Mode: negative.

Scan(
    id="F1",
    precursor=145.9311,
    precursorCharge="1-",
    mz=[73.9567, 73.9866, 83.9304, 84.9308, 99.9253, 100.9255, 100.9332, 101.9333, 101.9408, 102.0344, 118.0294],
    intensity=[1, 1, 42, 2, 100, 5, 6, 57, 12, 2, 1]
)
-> Likely inorganic or metal-containing ion. (p = 0.80). Retention time: 0.8 min. Energy setting: 35.

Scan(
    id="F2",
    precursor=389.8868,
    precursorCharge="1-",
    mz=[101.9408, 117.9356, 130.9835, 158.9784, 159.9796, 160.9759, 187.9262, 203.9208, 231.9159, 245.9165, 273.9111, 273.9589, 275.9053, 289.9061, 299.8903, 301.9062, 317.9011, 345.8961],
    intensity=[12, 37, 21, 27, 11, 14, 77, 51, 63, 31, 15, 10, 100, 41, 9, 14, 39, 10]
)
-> Likely inorganic or metal-containing ion. (p = 0.80). Retention time: 0.8 min. Energy setting: 35.

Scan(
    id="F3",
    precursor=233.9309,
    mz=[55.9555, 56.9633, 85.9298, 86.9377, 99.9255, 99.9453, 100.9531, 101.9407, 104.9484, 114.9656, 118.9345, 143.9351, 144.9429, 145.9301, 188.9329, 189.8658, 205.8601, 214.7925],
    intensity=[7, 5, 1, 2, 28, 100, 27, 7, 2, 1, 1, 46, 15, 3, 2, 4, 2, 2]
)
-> Likely inorganic or metal-containing ion. (p = 0.80). Retention time: 0.7 min. Energy setting: 35.

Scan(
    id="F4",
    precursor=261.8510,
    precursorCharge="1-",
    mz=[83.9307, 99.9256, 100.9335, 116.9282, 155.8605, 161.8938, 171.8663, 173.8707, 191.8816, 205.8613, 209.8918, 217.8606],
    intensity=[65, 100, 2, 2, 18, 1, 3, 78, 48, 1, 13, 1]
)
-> Likely inorganic or metal-containing ion. (p = 0.80). Retention time: 0.7 min. Energy setting: 35.

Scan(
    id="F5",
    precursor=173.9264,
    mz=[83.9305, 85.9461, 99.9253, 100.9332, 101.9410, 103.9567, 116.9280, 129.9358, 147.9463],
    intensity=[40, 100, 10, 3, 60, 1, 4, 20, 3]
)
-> Likely inorganic or metal-containing ion. (p = 0.80). Retention time: 0.8 min. Energy setting: 35.

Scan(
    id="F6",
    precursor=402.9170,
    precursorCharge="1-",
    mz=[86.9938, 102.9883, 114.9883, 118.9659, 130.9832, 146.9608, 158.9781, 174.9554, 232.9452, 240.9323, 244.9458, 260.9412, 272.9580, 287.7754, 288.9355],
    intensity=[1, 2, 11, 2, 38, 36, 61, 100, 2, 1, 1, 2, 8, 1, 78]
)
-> Likely inorganic or metal-containing ion. (p = 0.80). Retention time: 0.8 min. Energy setting: 35.

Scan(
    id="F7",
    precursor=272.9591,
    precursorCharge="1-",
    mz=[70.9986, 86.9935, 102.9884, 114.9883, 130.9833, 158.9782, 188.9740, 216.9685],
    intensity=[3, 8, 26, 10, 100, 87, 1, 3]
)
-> Likely inorganic or metal-containing ion. (p = 0.80). Retention time: 0.8 min. Energy setting: 35.

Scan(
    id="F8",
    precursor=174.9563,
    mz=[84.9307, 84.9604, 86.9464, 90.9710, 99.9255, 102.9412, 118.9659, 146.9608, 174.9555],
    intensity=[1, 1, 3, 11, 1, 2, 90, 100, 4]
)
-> Likely calcium adduct ion: CaC3H3O6-. (p = 0.89). Retention time: 0.8 min. Energy setting: 35.

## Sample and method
Organism or sample type: Homo sapiens
Instrument: Thermo Orbitrap Fusion Lumos Tribrid
Method: reversed-phase negative mode
Clinical group: leukemia
Material: pre-infusion CD19 CAR-T cells
Sample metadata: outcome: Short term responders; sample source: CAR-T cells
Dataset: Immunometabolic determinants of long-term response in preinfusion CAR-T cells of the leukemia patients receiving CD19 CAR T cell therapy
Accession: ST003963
